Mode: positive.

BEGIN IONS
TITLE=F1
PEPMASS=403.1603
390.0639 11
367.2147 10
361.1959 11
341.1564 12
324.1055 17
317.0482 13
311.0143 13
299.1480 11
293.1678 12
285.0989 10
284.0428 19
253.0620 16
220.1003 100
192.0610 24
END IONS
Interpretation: Formula candidates: C19H23N4O6+ (57% of fragment height). Retention 165 s.

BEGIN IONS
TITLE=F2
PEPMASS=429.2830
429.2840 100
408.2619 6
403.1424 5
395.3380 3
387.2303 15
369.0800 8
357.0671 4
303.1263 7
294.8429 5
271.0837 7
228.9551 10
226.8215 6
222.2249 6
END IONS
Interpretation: Best ion formula, uncertain: C22H38N4NaO3+. Another ion of the same compound would help confirm this. Retention 336 s.

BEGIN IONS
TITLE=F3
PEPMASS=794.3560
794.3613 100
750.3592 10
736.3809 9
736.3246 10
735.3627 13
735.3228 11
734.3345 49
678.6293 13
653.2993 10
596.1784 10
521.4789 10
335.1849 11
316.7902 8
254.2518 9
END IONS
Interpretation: Precursor loses C2H4O2 to 734.3345. Retention 376 s.

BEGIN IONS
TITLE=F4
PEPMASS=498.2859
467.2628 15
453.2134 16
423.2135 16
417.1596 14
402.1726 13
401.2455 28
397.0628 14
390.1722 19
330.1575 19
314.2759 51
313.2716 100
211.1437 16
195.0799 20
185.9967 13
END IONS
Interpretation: Best ion formula, uncertain: C29H40NO6+. A better scan would help confirm this. Retention 383 s.

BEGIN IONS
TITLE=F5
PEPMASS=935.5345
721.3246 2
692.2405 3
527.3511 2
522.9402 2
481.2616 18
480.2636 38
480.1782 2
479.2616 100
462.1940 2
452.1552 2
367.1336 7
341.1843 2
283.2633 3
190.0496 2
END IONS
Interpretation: Best ion formula, uncertain: C48H80NaO16+. Retention 446 s.

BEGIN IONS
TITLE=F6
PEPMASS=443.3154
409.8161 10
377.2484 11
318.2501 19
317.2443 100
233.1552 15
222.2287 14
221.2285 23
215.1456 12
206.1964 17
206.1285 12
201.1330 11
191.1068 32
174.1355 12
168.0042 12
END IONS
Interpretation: Best ion formula, uncertain: C28H43O4+. Some main peaks are unassigned, so the spectrum may be mixed. Retention 522 s.

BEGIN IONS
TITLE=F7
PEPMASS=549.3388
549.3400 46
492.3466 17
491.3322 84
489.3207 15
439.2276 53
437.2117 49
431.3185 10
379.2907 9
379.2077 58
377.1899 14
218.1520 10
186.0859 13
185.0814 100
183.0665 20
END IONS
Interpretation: Best ion formula, uncertain: C29H50NaO8+. Retention 538 s.

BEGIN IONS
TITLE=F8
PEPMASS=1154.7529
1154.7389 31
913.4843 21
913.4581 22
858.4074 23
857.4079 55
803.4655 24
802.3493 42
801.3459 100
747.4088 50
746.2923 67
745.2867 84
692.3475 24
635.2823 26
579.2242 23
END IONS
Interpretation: Best ion formula, uncertain: C54H100N13O14+. Retention 603 s.

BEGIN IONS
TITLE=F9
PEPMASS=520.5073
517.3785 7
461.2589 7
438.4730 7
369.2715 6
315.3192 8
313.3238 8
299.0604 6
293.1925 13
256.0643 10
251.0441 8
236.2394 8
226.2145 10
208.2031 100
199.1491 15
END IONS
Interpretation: Best ion formula, uncertain: C34H66NO2+. Another ion of the same compound would help confirm this. Some main peaks are unassigned, so the spectrum may be mixed. Retention 653 s.

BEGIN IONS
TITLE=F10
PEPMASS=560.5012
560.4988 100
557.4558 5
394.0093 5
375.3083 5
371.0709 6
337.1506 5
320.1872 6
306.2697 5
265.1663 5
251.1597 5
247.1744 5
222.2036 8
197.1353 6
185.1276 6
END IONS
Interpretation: The ion is C34H67NNaO3+. Another ion of the same compound would help confirm this. Retention 653 s.

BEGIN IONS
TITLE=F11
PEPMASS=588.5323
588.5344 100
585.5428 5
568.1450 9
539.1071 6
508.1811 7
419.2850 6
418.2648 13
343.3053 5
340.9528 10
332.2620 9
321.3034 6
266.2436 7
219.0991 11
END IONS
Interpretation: Best ion formula, uncertain: C36H71NNaO3+. Another ion of the same compound would help confirm this. Retention 697 s.

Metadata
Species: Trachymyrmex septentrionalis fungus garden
MS platform: maXis
Extract: dichloromethane/methanol
Method: C18 reversed phase, ESI, maXis Q-TOF
Material: fungus garden
Study: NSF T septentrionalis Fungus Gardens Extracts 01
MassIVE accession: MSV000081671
